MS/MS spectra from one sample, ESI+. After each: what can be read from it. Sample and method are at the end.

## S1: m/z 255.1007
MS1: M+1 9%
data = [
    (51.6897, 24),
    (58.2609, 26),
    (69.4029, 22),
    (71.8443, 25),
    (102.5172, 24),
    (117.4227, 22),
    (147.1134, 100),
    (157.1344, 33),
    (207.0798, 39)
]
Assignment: Ion C8H19N2O5S+, likely [M+H]+ of C8H18N2O5S; structure open. Retention time: 10.3 min. Energy setting: 50.

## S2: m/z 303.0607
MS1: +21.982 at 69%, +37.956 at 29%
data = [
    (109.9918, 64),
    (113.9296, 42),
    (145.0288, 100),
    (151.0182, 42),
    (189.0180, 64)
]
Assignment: Ion formula probably C14H11N2O6+. Retention time: 10.2 min. Energy setting: 50.
Peaks: m/z 145.0288 C9H5O2+

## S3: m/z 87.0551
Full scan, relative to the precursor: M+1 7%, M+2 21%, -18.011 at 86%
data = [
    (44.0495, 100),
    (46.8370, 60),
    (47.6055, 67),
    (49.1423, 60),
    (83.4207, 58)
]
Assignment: Composition C3H7N2O+; not identified further. A better scan would help confirm this. Retention time: 10.3 min. Energy setting: 50.

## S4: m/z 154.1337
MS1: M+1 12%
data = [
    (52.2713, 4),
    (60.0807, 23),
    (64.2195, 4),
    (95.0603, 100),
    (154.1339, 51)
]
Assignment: Composition C8H16N3+; not identified further. Possibly formed in the source. Retention time: 10.2 min. Energy setting: 50.
Peaks: m/z 60.0807 C3H10N+ loss of C5H6N2; m/z 95.0603 C5H7N2+ loss of C3H9N; m/z 154.1339 C8H16N3+ precursor

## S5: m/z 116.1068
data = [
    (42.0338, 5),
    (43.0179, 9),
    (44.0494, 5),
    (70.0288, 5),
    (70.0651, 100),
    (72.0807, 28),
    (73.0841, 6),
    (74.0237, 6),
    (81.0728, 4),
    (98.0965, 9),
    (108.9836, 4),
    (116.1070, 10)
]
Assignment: Composition C6H14NO+; not identified further. A better scan would help confirm this. The spectrum may be mixed. Retention time: 10.3 min. Energy setting: 50.
Peaks: m/z 42.0338 C2H4N+ loss of C4H10O; m/z 43.0179 C2H3O+ loss of C4H11N; m/z 44.0494 C2H6N+ loss of C4H8O; m/z 70.0651 C4H8N+ loss of C2H6O; m/z 72.0807 C4H10N+ loss of C2H4O; m/z 98.0965 C6H12N+ loss of H2O; m/z 116.1070 C6H14NO+ precursor

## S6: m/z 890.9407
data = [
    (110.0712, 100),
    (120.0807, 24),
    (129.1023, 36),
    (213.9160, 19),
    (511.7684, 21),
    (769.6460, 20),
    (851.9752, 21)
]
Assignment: Small ions: 129.1023 C6H13N2O+, 120.0807 C8H10N+, 110.0712 C5H8N3+. Commonly read as 120.0807 (phenylalanine immonium), 110.0712 (histidine immonium), though other structures fit. The spectrum may be mixed. Retention time: 10.2 min. Energy setting: 50.

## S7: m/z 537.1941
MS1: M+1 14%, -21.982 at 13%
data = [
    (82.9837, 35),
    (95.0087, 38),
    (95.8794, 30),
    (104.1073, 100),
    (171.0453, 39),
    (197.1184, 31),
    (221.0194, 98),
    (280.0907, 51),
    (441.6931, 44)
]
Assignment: Likely Glycero-3-phosphocholine, C[N+](C)(C)CCOP(=O)([O-])OCC(O)CO (C8H20NO6P, [2M+Na]+). Another ion of the same compound would help confirm this. Retention time: 10.3 min. Energy setting: 50.
Peaks: m/z 104.1073 C5H14NO+ choline; m/z 221.0194 C9H5N2O5+

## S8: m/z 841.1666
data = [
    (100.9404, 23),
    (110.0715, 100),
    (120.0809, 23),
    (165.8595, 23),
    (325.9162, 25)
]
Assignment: Small ions: 120.0809 C8H10N+, 110.0715 C5H8N3+. Commonly read as 120.0809 (phenylalanine immonium), 110.0715 (histidine immonium), though other structures fit. The spectrum may be mixed. Retention time: 10.3 min. Energy setting: 50.

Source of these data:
Sample origin: Plasmodium falciparum in human red blood cells
MS platform: Thermo Orbitrap Exploris 240
Dose: 41 µM
Health: infected
Strain: PfD7-GFP
Time: 12 h
Material: red blood cells
Run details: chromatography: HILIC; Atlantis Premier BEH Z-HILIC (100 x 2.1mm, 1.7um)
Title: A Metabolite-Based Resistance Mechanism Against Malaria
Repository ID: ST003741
